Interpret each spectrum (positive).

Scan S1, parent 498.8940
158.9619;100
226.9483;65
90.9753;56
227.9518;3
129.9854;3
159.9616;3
Likely inorganic or metal-containing ion. Elutes at 678 s.

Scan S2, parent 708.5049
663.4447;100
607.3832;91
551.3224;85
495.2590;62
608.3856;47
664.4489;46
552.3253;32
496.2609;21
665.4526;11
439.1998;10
Losses from the precursor: C2H7N to 663.4447. Formula candidates: C40H70NO9+, score 0.31. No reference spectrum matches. Elutes at 678 s.

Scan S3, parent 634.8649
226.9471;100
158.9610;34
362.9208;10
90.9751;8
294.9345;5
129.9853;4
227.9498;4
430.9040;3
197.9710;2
Likely inorganic or metal-containing ion. Elutes at 672 s.

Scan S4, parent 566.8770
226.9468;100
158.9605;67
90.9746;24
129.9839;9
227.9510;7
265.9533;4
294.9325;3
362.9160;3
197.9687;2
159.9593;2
Likely inorganic or metal-containing ion. Elutes at 644 s.

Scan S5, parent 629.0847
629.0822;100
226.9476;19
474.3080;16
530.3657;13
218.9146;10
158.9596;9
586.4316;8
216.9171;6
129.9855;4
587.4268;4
Likely inorganic or metal-containing ion. A better scan would help confirm this. Elutes at 643 s.

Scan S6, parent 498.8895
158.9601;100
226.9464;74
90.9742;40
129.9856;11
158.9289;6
Likely inorganic or metal-containing ion. Elutes at 636 s.

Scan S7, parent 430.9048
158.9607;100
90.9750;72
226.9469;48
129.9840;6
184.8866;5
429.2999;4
Likely inorganic or metal-containing ion. Elutes at 652 s.

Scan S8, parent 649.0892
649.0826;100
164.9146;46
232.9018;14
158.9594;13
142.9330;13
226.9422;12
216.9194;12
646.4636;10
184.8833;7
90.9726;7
Likely inorganic or metal-containing ion. A better scan would help confirm this. Elutes at 598 s.

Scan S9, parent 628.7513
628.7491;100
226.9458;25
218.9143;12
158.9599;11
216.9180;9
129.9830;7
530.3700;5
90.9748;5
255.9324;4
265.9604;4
Likely inorganic or metal-containing ion. A better scan would help confirm this. Elutes at 642 s.

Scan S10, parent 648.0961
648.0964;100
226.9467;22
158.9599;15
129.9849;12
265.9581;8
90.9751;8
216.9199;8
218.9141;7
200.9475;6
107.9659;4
Likely inorganic or metal-containing ion. Elutes at 656 s.

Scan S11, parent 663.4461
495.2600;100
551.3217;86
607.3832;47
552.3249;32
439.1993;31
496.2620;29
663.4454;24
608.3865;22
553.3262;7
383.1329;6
Best ion formula, uncertain: C42H64O4P+. A better scan would help confirm this. Much of the strong signal is not assigned to this ion. Elutes at 680 s.

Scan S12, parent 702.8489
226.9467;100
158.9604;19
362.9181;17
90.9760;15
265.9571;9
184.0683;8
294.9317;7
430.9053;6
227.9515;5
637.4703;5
Reads as salt cluster ion (C7H14O21P2Na9+). Elutes at 644 s.

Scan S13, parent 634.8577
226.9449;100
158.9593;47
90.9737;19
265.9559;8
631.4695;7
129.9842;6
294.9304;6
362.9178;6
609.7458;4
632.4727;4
Likely inorganic or metal-containing ion. Elutes at 626 s.

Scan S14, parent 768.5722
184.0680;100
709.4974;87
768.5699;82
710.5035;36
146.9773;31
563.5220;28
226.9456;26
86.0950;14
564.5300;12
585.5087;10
Losses from the precursor: C3H9N to 709.4974. By mass alone: 86.0950 C5H12N+. No formula scored well. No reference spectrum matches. Elutes at 563 s.

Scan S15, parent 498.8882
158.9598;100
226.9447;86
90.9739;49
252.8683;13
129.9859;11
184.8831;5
Likely inorganic or metal-containing ion. Elutes at 603 s.

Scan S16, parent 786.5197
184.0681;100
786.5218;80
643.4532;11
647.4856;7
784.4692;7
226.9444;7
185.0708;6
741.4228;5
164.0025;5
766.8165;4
Best ion formula, uncertain: C42H77NO10P+. A better scan would help confirm this. Elutes at 576 s.

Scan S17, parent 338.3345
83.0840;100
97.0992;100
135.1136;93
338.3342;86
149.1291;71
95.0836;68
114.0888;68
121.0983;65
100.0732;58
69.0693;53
By mass alone: 83.0840 C6H11+, 69.0693 C5H9+. No formula scored well. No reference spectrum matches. Elutes at 550 s.

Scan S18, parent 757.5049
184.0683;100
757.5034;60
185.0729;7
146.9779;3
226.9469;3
Tentatively the lipid PS O-34:5 (C40H70NO9P, [M+NH4]+). A better scan would help confirm this. Elutes at 561 s.

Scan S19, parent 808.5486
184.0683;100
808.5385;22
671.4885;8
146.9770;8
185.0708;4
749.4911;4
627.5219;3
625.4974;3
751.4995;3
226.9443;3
Best ion formula, uncertain: C45H79NO9P+. A better scan would help confirm this. Much of the strong signal is not assigned to this ion. Elutes at 570 s.

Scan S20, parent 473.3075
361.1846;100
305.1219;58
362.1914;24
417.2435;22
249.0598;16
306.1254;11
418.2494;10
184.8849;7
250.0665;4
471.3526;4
Losses from the precursor: C4H8 to 417.2435. Formula candidates: C25H45O8+, score 0.19. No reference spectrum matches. Elutes at 554 s.

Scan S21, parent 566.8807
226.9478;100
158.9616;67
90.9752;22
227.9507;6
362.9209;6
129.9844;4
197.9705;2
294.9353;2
Likely inorganic or metal-containing ion. Elutes at 676 s.

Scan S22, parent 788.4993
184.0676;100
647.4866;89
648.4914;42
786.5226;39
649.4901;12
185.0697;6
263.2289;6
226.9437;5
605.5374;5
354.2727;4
Best ion formula, uncertain: C41H75NO11P+. Elutes at 579 s.

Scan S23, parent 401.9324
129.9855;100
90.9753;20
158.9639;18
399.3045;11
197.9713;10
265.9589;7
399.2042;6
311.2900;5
Likely inorganic or metal-containing ion. Elutes at 691 s.

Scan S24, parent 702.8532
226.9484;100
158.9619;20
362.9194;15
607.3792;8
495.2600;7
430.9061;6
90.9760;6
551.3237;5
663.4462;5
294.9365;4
Reads as salt cluster ion (C7H14O21P2Na9+). Elutes at 686 s.

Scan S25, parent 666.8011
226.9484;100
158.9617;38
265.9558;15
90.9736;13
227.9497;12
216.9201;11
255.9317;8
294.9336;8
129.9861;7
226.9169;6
Likely inorganic or metal-containing ion. Elutes at 670 s.

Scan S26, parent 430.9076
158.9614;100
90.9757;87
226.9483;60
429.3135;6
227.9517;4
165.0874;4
Likely inorganic or metal-containing ion. Elutes at 684 s.

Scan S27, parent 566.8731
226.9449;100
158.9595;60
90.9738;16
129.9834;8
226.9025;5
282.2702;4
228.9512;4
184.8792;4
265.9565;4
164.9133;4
Likely inorganic or metal-containing ion. Elutes at 623 s.

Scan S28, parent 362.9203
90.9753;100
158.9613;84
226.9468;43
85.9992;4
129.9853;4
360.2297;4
Likely inorganic or metal-containing ion. Elutes at 668 s.

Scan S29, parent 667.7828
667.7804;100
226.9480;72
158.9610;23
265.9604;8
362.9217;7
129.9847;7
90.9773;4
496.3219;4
Likely inorganic or metal-containing ion. Elutes at 675 s.

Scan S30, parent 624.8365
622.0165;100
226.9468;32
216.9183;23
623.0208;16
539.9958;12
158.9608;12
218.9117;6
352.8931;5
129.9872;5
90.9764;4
Likely inorganic or metal-containing ion. Elutes at 665 s.

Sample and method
Species: Mus musculus
Acquired on: impact
Preparation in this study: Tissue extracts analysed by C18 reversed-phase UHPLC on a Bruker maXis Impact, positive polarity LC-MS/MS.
Sample metadata: material: vagina; method: C18 RP-UHPLC positive maXis Impact
